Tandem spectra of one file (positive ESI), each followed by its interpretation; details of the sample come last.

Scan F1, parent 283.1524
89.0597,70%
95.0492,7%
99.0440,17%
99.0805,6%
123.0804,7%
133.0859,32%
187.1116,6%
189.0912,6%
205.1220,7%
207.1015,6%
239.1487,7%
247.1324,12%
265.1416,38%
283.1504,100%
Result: Losses from the precursor: H2O to 265.1416, 2 H2O to 247.1324. Fragments with one fitting formula: 133.0859 C6H13O3+, 99.0805 C6H11O+, 99.0440 C5H7O2+, 95.0492 C6H7O+, 89.0597 C4H9O2+. RT 116 s.

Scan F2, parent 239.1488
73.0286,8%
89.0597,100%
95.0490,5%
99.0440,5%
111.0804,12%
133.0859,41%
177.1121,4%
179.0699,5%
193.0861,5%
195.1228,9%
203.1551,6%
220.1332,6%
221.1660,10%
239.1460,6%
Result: Fragment formulas: 195.1228 C8H19O5+, 133.0859 C6H13O3+, 111.0804 C7H11O+, 89.0597 C4H9O2+. Tentatively pentaethylene glycol, OCCOCCOCCOCCOCCO or a related isomer (C10H22O6, [M+H]+). RT 116 s.
Structure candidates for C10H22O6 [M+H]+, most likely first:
- pentaethylene glycol, OCCOCCOCCOCCOCCO, p=43%
- other, p=57%

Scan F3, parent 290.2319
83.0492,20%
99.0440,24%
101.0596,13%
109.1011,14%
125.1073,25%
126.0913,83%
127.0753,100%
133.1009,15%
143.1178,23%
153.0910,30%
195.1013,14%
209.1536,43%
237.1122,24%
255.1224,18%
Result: Assigned ions: 209.1536 C13H21O2+, 153.0910 C9H13O2+, 133.1009 C10H13+, 127.0753 C7H11O2+, 99.0440 C5H7O2+, 83.0492 C5H7O+. Tentative composition C15H32NO4+. RT 116 s.

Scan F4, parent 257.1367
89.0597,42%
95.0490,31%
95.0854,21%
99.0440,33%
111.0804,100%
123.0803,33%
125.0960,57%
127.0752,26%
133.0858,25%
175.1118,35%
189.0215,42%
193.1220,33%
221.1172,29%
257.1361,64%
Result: Losses from the precursor: CH2O2 + H2O to 193.1220. Fragments with one fitting formula: 95.0854 C7H11+, 89.0597 C4H9O2+. RT 116 s.

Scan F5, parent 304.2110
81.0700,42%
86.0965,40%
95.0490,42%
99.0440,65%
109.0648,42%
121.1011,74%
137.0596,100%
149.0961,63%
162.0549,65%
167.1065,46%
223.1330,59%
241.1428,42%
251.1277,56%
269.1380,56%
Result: A weak lead: CAR 8:0;O, C15H29NO5, [M+H]+. A better scan would help confirm this. RT 117 s.

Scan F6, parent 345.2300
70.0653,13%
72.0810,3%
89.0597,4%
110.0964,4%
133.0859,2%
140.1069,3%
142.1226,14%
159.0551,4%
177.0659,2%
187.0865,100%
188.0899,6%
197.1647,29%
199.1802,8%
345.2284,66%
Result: Likely formula C19H28N4O2 ([M+H]+, ion C19H29N4O2+). Class: Diazanaphthalenes. RT 117 s.

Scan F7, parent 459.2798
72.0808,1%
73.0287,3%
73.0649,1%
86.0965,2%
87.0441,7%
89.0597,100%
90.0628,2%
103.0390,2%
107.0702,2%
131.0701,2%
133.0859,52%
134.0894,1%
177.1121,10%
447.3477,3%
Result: Fragment formulas: 177.1121 C8H17O4+, 133.0859 C6H13O3+, 89.0597 C4H9O2+. Tentatively decaethylene glycol, OCCOCCOCCOCCOCCOCCOCCOCCOCCOCCO (C20H42O11, [M+H]+). Class: Organooxygen compounds. RT 118 s.
Structure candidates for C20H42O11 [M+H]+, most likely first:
- decaethylene glycol, OCCOCCOCCOCCOCCOCCOCCOCCOCCOCCO, p=67%
- other, p=33%

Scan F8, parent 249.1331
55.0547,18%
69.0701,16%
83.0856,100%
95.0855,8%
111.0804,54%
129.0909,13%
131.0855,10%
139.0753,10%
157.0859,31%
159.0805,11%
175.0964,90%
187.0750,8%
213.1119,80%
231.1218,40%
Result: Losses from the precursor: H2O to 231.1218, 2 H2O to 213.1119, C6H12O6 to 69.0701. Peaks explained: 213.1119 C11H17O4+, 175.0964 C8H15O4+, 111.0804 C7H11O+, 83.0856 C6H11+. A weak lead: MG 8:1;O2, C11H20O6, [M+H]+. RT 118 s.

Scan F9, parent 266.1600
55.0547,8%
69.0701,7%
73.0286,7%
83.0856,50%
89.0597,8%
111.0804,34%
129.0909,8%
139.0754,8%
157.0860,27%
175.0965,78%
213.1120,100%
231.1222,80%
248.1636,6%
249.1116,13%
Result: Losses from the precursor: H2O + NH3 to 231.1222, C3H9NO2 to 175.0965. Fragment formulas: 231.1222 C11H19O5+, 213.1120 C11H17O4+. A weak lead: MG 8:1;O2, C11H20O6, [M+NH4]+. RT 118 s.

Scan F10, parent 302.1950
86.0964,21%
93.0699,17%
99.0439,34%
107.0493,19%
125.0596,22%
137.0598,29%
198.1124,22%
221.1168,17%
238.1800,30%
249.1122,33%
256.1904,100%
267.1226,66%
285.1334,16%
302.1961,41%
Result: Losses from the precursor: CH2O2 to 256.1904, CH2O2 + H2O to 238.1800. Tentative composition C15H28NO5+. RT 119 s.
Structure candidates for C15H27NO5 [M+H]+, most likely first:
- 9-[[(1S)-1-carboxy-3-methylbutyl]amino]-9-oxononanoic acid, CC(C)CC(NC(=O)CCCCCCCC(=O)O)C(=O)O (in silico), p=11%
- other, p=89%

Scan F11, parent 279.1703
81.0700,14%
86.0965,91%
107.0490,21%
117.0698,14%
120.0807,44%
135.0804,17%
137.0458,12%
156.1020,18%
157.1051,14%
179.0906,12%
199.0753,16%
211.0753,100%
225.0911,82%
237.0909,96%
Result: The ion is C15H23N2O3+. A better scan would help confirm this. RT 120 s.

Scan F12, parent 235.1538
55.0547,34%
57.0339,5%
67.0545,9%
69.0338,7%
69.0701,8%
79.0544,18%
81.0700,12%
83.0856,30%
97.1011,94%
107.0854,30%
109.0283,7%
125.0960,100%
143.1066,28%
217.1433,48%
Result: Losses from the precursor: H2O to 217.1433. A weak lead: MG 8:0;O, C11H22O5, [M+H]+. RT 121 s.

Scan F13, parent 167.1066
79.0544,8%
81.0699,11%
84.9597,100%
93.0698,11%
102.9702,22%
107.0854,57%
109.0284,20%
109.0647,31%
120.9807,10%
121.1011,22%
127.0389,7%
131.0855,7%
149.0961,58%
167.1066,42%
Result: Losses from the precursor: H2O to 149.0961, CH2O2 to 121.1011, C2H4O2 to 107.0854. The ion is C10H15O2+. RT 121 s.

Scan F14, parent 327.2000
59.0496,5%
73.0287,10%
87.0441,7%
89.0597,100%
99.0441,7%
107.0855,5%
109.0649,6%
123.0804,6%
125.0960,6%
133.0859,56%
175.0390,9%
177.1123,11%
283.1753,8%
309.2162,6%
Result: Fragments: 283.1753 C12H27O7+, 177.1123 C8H17O4+, 133.0859 C6H13O3+, 89.0597 C4H9O2+, 87.0441 C4H7O2+, 73.0287 C3H5O2+. Tentatively heptaethylene glycol, OCCOCCOCCOCCOCCOCCOCCO (C14H30O8, [M+H]+). Class: Organooxygen compounds. RT 124 s.
Structure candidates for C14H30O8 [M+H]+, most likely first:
- heptaethylene glycol, OCCOCCOCCOCCOCCOCCOCCO, p=69%
- other, p=31%

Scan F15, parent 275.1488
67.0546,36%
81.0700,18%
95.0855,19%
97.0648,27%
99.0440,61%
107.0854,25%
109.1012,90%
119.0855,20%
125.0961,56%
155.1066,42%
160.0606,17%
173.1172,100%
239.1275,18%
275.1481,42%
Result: Losses from the precursor: 2 H2O to 239.1275, C6H12O6 to 95.0855. Fragment formulas: 173.1172 C9H17O3+, 109.1012 C8H13+. Likely formula C13H22O6 ([M+H]+, ion C13H23O6+). RT 125 s.

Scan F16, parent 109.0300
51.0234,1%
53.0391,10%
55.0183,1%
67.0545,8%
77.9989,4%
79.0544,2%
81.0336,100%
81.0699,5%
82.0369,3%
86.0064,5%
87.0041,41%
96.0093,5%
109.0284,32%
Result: Likely formula C6H4O2 ([M+H]+, ion C6H5O2+). RT 126 s.
Structure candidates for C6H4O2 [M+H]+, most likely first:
- 1,4-benzoquinone, O=C1C=CC(=O)C=C1, p=30%
- 1,2-Benzoquinone, O=C1C=CC=CC1=O, p=7%
- 7-oxabicyclo[2.2.1]hepta-3,5-dien-2-one, O=C1C=C2C=CC1O2, p=4%
- other, p=59%

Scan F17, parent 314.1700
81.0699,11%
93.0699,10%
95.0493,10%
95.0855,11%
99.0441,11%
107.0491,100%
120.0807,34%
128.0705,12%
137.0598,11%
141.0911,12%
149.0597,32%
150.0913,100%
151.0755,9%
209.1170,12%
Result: Fragments with one fitting formula: 141.0911 C8H13O2+, 120.0807 C8H10N+, 99.0441 C5H7O2+, 95.0855 C7H11+, 81.0699 C6H9+. Tentative formulas, best first: C14H24N3O5+, score 0.26. RT 126 s.

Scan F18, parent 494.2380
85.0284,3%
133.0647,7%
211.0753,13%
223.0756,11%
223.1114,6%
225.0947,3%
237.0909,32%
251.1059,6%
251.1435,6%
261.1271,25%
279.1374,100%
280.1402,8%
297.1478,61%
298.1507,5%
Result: Fragment formulas: 297.1478 C19H21O3+, 237.0909 C16H13O2+. The ion is C25H36NO9+. RT 127 s.

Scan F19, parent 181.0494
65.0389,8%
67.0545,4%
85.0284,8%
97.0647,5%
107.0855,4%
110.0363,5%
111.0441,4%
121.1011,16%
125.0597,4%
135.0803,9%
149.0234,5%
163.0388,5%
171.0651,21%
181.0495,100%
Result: Losses from the precursor: H2O to 163.0388, CH4O to 149.0234. Fragment formulas: 163.0388 C9H7O3+, 149.0234 C8H5O3+, 97.0647 C6H9O+, 85.0284 C4H5O2+, 67.0545 C5H7+, 65.0389 C5H5+. Tentatively Syringic acid, COc1cc(C(=O)O)cc(OC)c1O (C9H10O5, [M+H-H2O]+). RT 128 s.
Structure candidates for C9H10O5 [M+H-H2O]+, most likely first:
- Syringic acid, COc1cc(C(=O)O)cc(OC)c1O, p=56%
- 3-Hydroxy-4,5-dimethoxybenzoic acid, COc1cc(C(=O)O)cc(O)c1OC, p=5%
- other, p=39%

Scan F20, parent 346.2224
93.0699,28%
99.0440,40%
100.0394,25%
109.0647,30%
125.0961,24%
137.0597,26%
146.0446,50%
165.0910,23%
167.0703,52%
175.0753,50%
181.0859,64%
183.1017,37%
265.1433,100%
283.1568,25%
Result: Peaks explained: 265.1433 C15H21O4+, 181.0859 C10H13O3+, 167.0703 C9H11O3+. Tentative composition C17H32NO6+. RT 129 s.

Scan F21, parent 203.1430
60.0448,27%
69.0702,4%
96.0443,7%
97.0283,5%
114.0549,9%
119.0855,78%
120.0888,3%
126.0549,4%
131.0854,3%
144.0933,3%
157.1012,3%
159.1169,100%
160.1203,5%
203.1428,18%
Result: Peaks explained: 159.1169 C12H15+, 119.0855 C9H11+. Tentative composition C14H19O+. RT 129 s.

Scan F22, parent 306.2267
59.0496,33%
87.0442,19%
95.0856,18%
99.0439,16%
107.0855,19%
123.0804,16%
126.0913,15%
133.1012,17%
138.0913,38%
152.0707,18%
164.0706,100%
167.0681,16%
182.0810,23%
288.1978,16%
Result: The ion is C15H32NO5+. A better scan would help confirm this. RT 129 s.

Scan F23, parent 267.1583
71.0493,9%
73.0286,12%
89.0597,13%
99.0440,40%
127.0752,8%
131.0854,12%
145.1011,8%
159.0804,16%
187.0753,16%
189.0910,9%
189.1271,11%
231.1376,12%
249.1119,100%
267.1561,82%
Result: Losses from the precursor: 2 H2O to 231.1376. Fragments with one fitting formula: 145.1011 C11H13+, 131.0854 C10H11+, 89.0597 C4H9O2+, 73.0286 C3H5O2+, 71.0493 C4H7O+. RT 130 s.

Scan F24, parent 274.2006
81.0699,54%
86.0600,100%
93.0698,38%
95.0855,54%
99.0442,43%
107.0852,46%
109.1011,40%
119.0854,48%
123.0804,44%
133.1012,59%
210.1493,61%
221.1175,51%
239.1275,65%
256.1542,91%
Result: Tentative composition C14H28NO4+. RT 130 s.

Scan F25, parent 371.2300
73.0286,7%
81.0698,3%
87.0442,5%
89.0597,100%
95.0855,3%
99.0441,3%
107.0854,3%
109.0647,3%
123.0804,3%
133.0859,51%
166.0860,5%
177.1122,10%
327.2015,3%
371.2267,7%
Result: Peaks explained: 177.1122 C8H17O4+, 133.0859 C6H13O3+, 89.0597 C4H9O2+, 87.0442 C4H7O2+, 73.0286 C3H5O2+. Tentatively Octaethylene glycol, OCCOCCOCCOCCOCCOCCOCCOCCO (C16H34O9, [M+H]+). Class: Organooxygen compounds. RT 130 s.
Structure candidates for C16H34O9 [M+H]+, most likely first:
- Octaethylene glycol, OCCOCCOCCOCCOCCOCCOCCOCCO, p=70%
- other, p=30%

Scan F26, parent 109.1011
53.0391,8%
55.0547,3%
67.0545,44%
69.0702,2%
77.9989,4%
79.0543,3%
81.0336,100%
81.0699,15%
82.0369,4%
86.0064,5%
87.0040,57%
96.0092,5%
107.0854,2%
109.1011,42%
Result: Losses from the precursor: C2H4 to 81.0699, C3H6 to 67.0545. The ion is C8H13+. Some main peaks are unassigned, so the spectrum may be mixed. RT 131 s.

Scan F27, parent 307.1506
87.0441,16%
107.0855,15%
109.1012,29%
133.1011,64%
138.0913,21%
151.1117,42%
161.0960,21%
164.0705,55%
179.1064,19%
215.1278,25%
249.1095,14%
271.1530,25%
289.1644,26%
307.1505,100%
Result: Peaks explained: 151.1117 C10H15O+, 133.1011 C10H13+. Likely formula C15H24O5 ([M+Na]+, ion C15H24NaO5+). RT 132 s.

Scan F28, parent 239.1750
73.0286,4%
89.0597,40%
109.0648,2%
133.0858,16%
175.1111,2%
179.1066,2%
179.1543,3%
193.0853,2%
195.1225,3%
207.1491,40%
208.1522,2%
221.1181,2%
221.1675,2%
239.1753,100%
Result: Losses from the precursor: CH4O to 207.1491. Assigned ions: 207.1491 C12H19N2O+, 179.1543 C11H19N2+, 73.0286 C3H5O2+. Likely formula C13H22N2O2 ([M+H]+, ion C13H23N2O2+). RT 132 s.

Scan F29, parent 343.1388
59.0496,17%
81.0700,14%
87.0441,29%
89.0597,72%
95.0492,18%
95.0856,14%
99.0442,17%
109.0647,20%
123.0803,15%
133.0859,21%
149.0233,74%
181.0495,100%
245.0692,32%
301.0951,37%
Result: Assigned ions: 181.0495 C9H9O4+, 149.0233 C8H5O3+, 89.0597 C4H9O2+. Tentative composition C16H23O8+. RT 134 s.

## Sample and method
Source given for the study: environmental samples
Instrument: Q Exactive
Study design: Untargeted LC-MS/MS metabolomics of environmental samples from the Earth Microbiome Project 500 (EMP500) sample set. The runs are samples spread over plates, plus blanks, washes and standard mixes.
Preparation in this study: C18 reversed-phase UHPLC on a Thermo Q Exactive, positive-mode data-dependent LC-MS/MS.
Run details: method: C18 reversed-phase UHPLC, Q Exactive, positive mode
Title: EMP 500 Metabolomics
Tags: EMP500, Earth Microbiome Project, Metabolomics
